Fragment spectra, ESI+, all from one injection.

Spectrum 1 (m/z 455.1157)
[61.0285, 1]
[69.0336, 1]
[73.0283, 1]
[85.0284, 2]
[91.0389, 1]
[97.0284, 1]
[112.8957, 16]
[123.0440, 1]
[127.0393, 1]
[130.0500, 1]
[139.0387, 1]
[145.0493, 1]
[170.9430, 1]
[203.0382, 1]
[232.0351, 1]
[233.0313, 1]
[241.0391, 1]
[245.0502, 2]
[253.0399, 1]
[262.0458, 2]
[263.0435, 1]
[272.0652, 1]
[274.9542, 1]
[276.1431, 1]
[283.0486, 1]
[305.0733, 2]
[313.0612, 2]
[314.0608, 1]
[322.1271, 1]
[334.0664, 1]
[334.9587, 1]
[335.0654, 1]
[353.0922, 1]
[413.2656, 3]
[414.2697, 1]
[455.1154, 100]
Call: By mass alone: 139.0387 C7H7O3+, 130.0500 C5H8NO3+, 127.0393 C6H7O3+, 97.0284 C5H5O2+, 85.0284 C4H5O2+. No formula scored well. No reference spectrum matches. Elutes at 18 s.

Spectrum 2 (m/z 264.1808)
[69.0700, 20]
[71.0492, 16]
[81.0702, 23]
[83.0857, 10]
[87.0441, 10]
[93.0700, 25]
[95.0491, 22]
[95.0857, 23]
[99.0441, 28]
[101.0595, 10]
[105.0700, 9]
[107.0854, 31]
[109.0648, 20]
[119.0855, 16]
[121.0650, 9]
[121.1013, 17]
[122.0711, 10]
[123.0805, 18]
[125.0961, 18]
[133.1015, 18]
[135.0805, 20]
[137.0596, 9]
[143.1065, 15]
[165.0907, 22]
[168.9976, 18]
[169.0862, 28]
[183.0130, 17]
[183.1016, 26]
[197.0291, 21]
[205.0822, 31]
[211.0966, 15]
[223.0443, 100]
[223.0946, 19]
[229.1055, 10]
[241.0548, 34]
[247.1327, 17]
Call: Ion C12H26NO5+, likely [M+NH4]+ of C12H22O5; structure open. A better scan would help confirm this. Elutes at 45 s.
Assigned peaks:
  69.0700 C5H9+
  71.0492 C4H7O+
  81.0702 C6H9+
  83.0857 C6H11+
  87.0441 C4H7O2+
  93.0700 C7H9+
  95.0491 C6H7O+
  95.0857 C7H11+
  99.0441 C5H7O2+
  101.0595 C5H9O2+
  105.0700 C8H9+
  107.0854 C8H11+
  109.0648 C7H9O+
  119.0855 C9H11+
  121.0650 C8H9O+
  121.1013 C9H13+
  123.0805 C8H11O+
  125.0961 C8H13O+
  133.1015 C10H13+
  135.0805 C9H11O+
  137.0596 C8H9O2+
  143.1065 C8H15O2+
  165.0907 C10H13O2+ loss of C2H13NO3
  169.0862 C9H13O3+ loss of C3H13NO2
  183.1016 C10H15O3+ loss of C2H11NO2

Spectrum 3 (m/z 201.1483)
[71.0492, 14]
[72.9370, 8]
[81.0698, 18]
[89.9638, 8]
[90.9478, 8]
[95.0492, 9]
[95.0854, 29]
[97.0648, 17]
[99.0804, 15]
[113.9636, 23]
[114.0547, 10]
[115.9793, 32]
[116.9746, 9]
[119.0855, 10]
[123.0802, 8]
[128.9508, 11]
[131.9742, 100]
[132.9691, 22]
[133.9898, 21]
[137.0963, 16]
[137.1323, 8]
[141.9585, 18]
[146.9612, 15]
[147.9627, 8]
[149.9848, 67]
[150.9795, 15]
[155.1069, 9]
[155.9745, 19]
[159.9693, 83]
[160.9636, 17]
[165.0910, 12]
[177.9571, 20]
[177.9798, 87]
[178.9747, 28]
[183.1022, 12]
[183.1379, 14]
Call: Ion C11H21O3+, likely [M+H]+ of C11H20O3; structure open. Some main peaks are unassigned, so the spectrum may be mixed. Elutes at 118 s.

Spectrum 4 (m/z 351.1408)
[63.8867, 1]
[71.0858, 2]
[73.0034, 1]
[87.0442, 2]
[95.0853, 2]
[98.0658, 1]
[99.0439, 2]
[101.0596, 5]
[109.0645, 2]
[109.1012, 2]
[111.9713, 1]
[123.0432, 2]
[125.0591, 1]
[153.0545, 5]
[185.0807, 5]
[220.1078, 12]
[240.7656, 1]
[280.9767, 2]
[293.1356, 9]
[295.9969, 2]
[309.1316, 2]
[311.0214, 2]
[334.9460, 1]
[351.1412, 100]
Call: Ion formula probably C16H24NaO7+. A better scan would help confirm this. Elutes at 119 s.
Assigned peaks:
  71.0858 C5H11+
  87.0442 C4H7O2+
  95.0853 C7H11+
  99.0439 C5H7O2+
  101.0596 C5H9O2+
  109.0645 C7H9O+
  109.1012 C8H13+
  123.0432 C7H7O2+
  125.0591 C7H9O2+
  153.0545 C8H9O3+
  185.0807 C9H13O4+
  293.1356 C14H22NaO5+ loss of C2H2O2
  309.1316 C14H22NaO6+ loss of C2H2O
  351.1412 C16H24NaO7+ precursor

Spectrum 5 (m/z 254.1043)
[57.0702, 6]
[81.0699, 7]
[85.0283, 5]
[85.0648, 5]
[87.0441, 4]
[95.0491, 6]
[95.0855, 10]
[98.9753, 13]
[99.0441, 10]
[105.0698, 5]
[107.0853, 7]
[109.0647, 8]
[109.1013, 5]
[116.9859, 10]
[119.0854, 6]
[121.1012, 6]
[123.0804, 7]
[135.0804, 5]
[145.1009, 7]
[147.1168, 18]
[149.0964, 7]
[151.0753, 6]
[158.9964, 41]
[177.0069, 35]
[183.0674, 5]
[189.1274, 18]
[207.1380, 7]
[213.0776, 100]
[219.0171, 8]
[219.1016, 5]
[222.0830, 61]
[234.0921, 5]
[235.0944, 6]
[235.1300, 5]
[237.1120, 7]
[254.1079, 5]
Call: Reads as calcium adduct ion (CaC9H21NO3Na+). Elutes at 148 s.

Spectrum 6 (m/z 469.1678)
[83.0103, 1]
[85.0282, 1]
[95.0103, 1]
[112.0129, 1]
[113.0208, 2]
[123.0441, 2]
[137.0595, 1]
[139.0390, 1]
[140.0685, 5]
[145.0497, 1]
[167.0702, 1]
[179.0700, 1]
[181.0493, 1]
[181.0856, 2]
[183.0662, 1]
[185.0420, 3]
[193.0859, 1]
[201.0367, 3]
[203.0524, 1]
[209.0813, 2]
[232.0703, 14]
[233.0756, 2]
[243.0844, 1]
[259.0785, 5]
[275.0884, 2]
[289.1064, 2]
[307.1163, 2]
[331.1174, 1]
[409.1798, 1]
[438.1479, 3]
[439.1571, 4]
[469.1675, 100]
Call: Tentatively COc1cc(C=CCO)cc(OC)c1OC(CO)COC1OC(CO)C(O)C(O)C1O or a related isomer (C20H30O11, [M+Na]+). Elutes at 151 s.
Assigned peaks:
  83.0103 C2H4NaO2+
  85.0282 C4H5O2+
  95.0103 C3H4NaO2+
  113.0208 C3H6NaO3+
  123.0441 C7H7O2+
  137.0595 C8H9O2+
  139.0390 C7H7O3+
  167.0702 C9H11O3+
  179.0700 C10H11O3+
  181.0493 C9H9O4+
  181.0856 C10H13O3+
  185.0420 C6H10NaO5+
  193.0859 C11H13O3+
  201.0367 C6H10NaO6+
  203.0524 C6H12NaO6+
  209.0813 C11H13O4+
  232.0703 C11H13NaO4+•
  243.0844 C9H16NaO6+
  259.0785 C9H16NaO7+
  275.0884 C13H16NaO5+
  331.1174 C18H19O6+
  438.1479 C19H27NaO10+•
  439.1571 C19H28NaO10+ loss of CH2O
  469.1675 C20H30NaO11+ precursor
Chance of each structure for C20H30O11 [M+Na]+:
  COc1cc(C=CCO)cc(OC)c1OC(CO)COC1OC(CO)C(O)C(O)C1O 58%
  not listed 42%

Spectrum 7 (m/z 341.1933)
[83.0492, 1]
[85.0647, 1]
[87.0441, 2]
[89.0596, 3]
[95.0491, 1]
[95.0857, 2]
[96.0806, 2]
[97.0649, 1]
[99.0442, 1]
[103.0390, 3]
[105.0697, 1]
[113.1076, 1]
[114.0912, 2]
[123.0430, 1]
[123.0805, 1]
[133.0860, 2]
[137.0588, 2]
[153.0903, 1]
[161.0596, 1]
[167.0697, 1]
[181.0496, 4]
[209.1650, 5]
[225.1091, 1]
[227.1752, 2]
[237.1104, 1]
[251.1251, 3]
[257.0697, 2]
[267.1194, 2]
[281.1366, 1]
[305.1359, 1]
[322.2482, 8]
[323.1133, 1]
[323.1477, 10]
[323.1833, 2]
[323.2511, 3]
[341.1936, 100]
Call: Mass differences fit H2O to 323.1833. By mass alone: 133.0860 C6H13O3+, 123.0805 C8H11O+, 114.0912 C6H12NO+, 113.1076 C6H13N2+, 105.0697 C8H9+, 103.0390 C4H7O3+, 99.0442 C5H7O2+, 97.0649 C6H9O+, 96.0806 C6H10N+, 95.0857 C7H11+, 95.0491 C6H7O+, 89.0596 C4H9O2+, 87.0441 C4H7O2+, 85.0647 C5H9O+, 83.0492 C5H7O+. Commonly read as 133.0860 (polyethylene glycol unit), 89.0596 (polyethylene glycol unit), though other structures fit. No formula scored well. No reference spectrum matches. Elutes at 152 s.

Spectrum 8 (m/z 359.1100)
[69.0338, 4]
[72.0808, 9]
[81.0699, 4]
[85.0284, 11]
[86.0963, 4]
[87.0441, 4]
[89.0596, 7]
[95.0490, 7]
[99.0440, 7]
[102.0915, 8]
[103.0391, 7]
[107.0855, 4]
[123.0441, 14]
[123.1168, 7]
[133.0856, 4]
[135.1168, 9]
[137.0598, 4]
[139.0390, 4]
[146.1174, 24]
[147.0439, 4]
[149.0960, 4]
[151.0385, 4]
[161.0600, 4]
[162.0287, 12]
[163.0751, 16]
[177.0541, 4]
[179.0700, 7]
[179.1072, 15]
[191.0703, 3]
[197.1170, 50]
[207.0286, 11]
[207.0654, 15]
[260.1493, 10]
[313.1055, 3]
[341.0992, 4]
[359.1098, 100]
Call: By mass alone: 149.0960 C10H13O+, 146.1174 C7H16NO2+, 139.0390 C7H7O3+, 137.0598 C8H9O2+, 135.1168 C10H15+, 133.0856 C6H13O3+, 123.1168 C9H15+, 123.0441 C7H7O2+, 107.0855 C8H11+, 103.0391 C4H7O3+, 102.0915 C5H12NO+, 99.0440 C5H7O2+, 95.0490 C6H7O+, 89.0596 C4H9O2+, 87.0441 C4H7O2+, 86.0963 C5H12N+, 85.0284 C4H5O2+, 81.0699 C6H9+, 72.0808 C4H10N+, 69.0338 C4H5O+. No formula scored well. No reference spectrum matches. Elutes at 153 s.

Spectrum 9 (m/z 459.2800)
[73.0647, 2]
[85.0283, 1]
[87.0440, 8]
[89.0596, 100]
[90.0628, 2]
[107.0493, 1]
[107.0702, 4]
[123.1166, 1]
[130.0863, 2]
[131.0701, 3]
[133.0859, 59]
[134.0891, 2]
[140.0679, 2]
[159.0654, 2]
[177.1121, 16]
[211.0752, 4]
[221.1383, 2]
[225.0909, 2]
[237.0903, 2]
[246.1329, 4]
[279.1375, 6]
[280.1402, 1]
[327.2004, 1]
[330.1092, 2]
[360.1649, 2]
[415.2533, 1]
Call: Likely decaethylene glycol, OCCOCCOCCOCCOCCOCCOCCOCCOCCOCCO (C20H42O11, [M+H]+). Class: Organooxygen compounds. Elutes at 182 s.
Assigned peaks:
  87.0440 C4H7O2+
  89.0596 C4H9O2+ from *CCOCCO
  107.0702 C4H11O3+ from *OCCOCCO
  133.0859 C6H13O3+ from *CCOCCOCCO
  177.1121 C8H17O4+ from *CCOCCOCCOCCO
Chance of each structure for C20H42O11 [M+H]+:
  decaethylene glycol, OCCOCCOCCOCCOCCOCCOCCOCCOCCOCCO 90%
  not listed 10%

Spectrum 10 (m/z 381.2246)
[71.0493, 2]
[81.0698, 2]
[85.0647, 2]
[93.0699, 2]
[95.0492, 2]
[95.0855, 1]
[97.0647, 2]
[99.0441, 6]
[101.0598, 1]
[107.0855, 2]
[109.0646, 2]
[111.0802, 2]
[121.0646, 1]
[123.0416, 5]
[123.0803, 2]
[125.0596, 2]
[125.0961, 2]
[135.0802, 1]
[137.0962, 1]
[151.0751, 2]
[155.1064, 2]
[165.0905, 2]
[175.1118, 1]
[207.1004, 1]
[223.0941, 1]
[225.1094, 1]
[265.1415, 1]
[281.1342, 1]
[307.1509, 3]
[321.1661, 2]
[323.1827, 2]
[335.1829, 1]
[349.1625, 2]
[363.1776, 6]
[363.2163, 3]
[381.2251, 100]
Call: Mass differences fit C2H6O to 335.1829. By mass alone: 155.1064 C9H15O2+, 137.0962 C9H13O+, 135.0802 C9H11O+, 125.0961 C8H13O+, 125.0596 C7H9O2+, 123.0803 C8H11O+, 121.0646 C8H9O+, 111.0802 C7H11O+, 109.0646 C7H9O+, 107.0855 C8H11+, 101.0598 C5H9O2+, 99.0441 C5H7O2+, 97.0647 C6H9O+, 95.0855 C7H11+, 95.0492 C6H7O+, 93.0699 C7H9+, 85.0647 C5H9O+, 81.0698 C6H9+, 71.0493 C4H7O+. No formula scored well. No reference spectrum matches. Elutes at 230 s.

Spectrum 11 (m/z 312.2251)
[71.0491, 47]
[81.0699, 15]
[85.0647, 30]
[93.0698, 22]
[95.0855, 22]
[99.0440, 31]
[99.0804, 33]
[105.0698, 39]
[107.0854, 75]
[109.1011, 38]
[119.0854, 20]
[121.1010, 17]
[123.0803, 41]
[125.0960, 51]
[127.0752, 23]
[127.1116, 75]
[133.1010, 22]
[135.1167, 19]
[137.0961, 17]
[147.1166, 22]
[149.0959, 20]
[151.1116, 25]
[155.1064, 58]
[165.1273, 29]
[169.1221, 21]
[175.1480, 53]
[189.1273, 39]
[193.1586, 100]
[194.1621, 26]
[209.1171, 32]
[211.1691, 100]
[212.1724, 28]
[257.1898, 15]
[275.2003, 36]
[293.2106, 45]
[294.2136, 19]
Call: By mass alone: 127.1116 C8H15O+, 109.1011 C8H13+, 107.0854 C8H11+, 105.0698 C8H9+, 99.0804 C6H11O+, 99.0440 C5H7O2+, 95.0855 C7H11+, 93.0698 C7H9+, 85.0647 C5H9O+, 81.0699 C6H9+, 71.0491 C4H7O+. No formula scored well. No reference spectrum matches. Elutes at 250 s.

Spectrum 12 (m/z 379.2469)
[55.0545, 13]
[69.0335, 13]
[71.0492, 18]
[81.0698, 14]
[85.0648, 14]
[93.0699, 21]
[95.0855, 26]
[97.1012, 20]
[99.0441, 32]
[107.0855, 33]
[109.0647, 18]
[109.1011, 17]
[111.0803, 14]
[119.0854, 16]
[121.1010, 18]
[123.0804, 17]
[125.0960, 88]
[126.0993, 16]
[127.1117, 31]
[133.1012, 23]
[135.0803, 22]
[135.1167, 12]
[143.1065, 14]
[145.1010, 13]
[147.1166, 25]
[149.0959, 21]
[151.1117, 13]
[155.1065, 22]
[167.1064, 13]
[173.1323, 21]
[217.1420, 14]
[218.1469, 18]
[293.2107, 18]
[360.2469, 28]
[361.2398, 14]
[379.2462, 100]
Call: Ion C22H35O5+, likely [M+H]+ of C22H34O5; structure open. Elutes at 265 s.
Assigned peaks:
  55.0545 C4H7+
  69.0335 C4H5O+
  71.0492 C4H7O+
  81.0698 C6H9+
  85.0648 C5H9O+
  93.0699 C7H9+
  95.0855 C7H11+
  97.1012 C7H13+
  99.0441 C5H7O2+
  107.0855 C8H11+
  109.0647 C7H9O+
  109.1011 C8H13+
  111.0803 C7H11O+
  119.0854 C9H11+
  121.1010 C9H13+
  123.0804 C8H11O+
  125.0960 C8H13O+
  127.1117 C8H15O+
  133.1012 C10H13+
  135.0803 C9H11O+
  135.1167 C10H15+
  143.1065 C8H15O2+
  145.1010 C11H13+
  147.1166 C11H15+
  149.0959 C10H13O+
  151.1117 C10H15O+
  155.1065 C9H15O2+
  167.1064 C10H15O2+
  173.1323 C13H17+
  293.2107 C18H29O3+ loss of C4H6O2
  379.2462 C22H35O5+ precursor

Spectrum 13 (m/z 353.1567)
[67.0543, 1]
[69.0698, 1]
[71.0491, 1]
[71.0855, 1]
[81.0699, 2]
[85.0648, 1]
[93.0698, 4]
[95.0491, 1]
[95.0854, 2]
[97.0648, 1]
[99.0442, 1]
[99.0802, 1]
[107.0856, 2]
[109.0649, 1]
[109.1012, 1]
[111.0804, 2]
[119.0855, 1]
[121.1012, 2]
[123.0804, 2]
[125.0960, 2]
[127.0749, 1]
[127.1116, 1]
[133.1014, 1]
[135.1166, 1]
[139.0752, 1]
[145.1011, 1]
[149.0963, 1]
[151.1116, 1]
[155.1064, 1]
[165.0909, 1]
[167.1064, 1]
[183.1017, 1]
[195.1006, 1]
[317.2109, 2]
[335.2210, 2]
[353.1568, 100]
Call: Ion C16H26NaO7+, likely [M+Na]+ of C16H26O7; structure open. Elutes at 307 s.
Assigned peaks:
  67.0543 C5H7+
  69.0698 C5H9+
  71.0491 C4H7O+
  71.0855 C5H11+
  81.0699 C6H9+
  85.0648 C5H9O+
  93.0698 C7H9+
  95.0491 C6H7O+
  95.0854 C7H11+
  97.0648 C6H9O+
  99.0442 C5H7O2+
  99.0802 C6H11O+
  107.0856 C8H11+
  109.0649 C7H9O+
  109.1012 C8H13+
  111.0804 C7H11O+
  119.0855 C9H11+
  121.1012 C9H13+
  123.0804 C8H11O+
  125.0960 C8H13O+
  127.0749 C7H11O2+
  127.1116 C8H15O+
  133.1014 C10H13+
  135.1166 C10H15+
  139.0752 C8H11O2+
  145.1011 C11H13+
  149.0963 C10H13O+
  151.1116 C10H15O+
  155.1064 C9H15O2+
  165.0909 C10H13O2+
  167.1064 C10H15O2+
  183.1017 C10H15O3+
  195.1006 C11H15O3+
  353.1568 C16H26NaO7+ precursor

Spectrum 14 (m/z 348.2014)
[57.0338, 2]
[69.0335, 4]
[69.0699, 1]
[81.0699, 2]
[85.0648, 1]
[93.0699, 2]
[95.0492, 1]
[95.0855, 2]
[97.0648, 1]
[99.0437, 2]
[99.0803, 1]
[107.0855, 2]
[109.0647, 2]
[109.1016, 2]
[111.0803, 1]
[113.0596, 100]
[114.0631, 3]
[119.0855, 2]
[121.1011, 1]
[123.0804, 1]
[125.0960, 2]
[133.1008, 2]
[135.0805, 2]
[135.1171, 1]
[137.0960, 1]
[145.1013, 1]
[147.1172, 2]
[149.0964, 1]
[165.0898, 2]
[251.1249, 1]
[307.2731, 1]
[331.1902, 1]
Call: Ion C16H30NO7+, likely [M+NH4]+ of C16H26O7; structure open. Elutes at 307 s.
Assigned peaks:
  113.0596 C6H9O2+
Chance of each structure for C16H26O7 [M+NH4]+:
  Tetraethylene glycol dimethacrylate, C=C(C)C(=O)OCCOCCOCCOCCOC(=O)C(=C)C 51%
  not listed 49%

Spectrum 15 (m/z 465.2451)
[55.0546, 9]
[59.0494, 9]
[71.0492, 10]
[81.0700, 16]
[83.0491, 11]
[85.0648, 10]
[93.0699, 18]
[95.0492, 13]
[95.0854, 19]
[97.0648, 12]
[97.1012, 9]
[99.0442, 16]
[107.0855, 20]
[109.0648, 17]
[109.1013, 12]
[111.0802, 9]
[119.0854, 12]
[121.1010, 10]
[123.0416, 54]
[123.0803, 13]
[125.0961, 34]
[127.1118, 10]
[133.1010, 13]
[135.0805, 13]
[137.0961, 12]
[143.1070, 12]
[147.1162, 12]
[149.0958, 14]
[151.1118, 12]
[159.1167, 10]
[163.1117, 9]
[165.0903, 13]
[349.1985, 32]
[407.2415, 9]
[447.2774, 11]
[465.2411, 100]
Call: By mass alone: 163.1117 C11H15O+, 159.1167 C12H15+, 151.1118 C10H15O+, 149.0958 C10H13O+, 147.1162 C11H15+, 143.1070 C8H15O2+, 137.0961 C9H13O+, 135.0805 C9H11O+, 133.1010 C10H13+, 127.1118 C8H15O+, 125.0961 C8H13O+, 123.0803 C8H11O+, 121.1010 C9H13+, 119.0854 C9H11+, 111.0802 C7H11O+, 109.1013 C8H13+, 109.0648 C7H9O+, 107.0855 C8H11+, 99.0442 C5H7O2+, 97.1012 C7H13+, 97.0648 C6H9O+, 95.0854 C7H11+, 95.0492 C6H7O+, 93.0699 C7H9+, 85.0648 C5H9O+, 83.0491 C5H7O+, 81.0700 C6H9+, 71.0492 C4H7O+, 59.0494 C3H7O+, 55.0546 C4H7+. Tentative formulas, best first: C23H38NaO8+ 0.18. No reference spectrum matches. Elutes at 322 s.

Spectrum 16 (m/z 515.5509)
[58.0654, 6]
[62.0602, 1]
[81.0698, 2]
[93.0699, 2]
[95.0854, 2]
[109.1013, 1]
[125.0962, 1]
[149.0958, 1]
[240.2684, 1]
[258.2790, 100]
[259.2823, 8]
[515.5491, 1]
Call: Ion formula probably C32H71N2O2+. Elutes at 374 s.
Assigned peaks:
  58.0654 C3H8N+
  258.2790 C16H36NO+
  515.5491 C32H71N2O2+ precursor

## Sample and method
Source given for the study: built environment
MS platform: Q Exactive
This injection: setting: office building; method: C18 positive ESI Q Exactive Plus; surface location: elevator_DoorClose; extract: 50% ethanol; material: plastic surface swab
Study: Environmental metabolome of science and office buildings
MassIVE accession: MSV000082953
